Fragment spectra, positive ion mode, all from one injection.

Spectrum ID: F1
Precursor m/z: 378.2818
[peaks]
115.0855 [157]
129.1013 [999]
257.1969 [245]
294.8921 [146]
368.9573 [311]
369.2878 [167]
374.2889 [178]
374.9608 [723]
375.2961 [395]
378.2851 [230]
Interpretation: Small ions: 115.0855 C5H11N2O+. No confident formula. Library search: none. Eluted at 6.4 min.

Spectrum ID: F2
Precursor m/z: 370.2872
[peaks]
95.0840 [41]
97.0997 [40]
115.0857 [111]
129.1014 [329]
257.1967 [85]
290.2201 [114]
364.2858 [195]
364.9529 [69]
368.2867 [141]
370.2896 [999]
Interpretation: Small ions: 115.0857 C5H11N2O+, 97.0997 C7H13+. No confident formula. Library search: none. Eluted at 6.4 min.

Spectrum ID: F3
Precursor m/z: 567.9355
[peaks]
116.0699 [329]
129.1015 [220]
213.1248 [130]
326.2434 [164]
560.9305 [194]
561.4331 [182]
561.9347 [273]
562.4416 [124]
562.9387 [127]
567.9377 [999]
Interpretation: Small ions: 116.0699 C5H10NO2+. No confident formula. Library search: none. Eluted at 6.4 min.

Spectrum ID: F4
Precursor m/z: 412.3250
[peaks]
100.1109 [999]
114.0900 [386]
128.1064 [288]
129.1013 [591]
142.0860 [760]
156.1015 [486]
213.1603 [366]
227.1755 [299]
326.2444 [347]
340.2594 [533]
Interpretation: Small ions: 100.1109 C6H14N+. No confident formula. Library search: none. Eluted at 6.4 min.

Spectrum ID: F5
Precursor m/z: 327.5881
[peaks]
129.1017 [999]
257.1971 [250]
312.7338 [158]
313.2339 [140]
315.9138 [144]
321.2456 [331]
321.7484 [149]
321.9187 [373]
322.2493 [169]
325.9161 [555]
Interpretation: No confident formula. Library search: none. Eluted at 6.4 min.

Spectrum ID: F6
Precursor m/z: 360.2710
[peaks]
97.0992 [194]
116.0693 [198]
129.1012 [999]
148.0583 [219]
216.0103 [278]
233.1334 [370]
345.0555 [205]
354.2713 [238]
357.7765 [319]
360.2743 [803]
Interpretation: Small ions: 116.0693 C5H10NO2+, 97.0992 C7H13+. No confident formula. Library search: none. Eluted at 6.3 min.

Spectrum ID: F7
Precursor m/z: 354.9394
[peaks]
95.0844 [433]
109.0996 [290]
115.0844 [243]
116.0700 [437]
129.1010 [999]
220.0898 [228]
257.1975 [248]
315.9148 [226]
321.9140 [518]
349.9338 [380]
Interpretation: Small ions: 116.0700 C5H10NO2+, 115.0844 C5H11N2O+. No confident formula. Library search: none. Eluted at 6.4 min.

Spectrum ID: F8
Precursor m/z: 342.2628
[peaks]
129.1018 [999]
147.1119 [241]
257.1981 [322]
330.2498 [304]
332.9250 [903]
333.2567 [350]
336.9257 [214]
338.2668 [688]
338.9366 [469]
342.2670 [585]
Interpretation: No confident formula. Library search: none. Eluted at 6.4 min.

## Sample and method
Source: Photorhabdus or Xenorhabdus
Acquired on: impact
Preparation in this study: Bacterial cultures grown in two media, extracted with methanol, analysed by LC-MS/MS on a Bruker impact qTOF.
This injection: material: bacterial culture extract; method: Bruker impact qTOF LC-MS/MS; extract: methanol
Data set: PhotoXeno Thai screen
Repository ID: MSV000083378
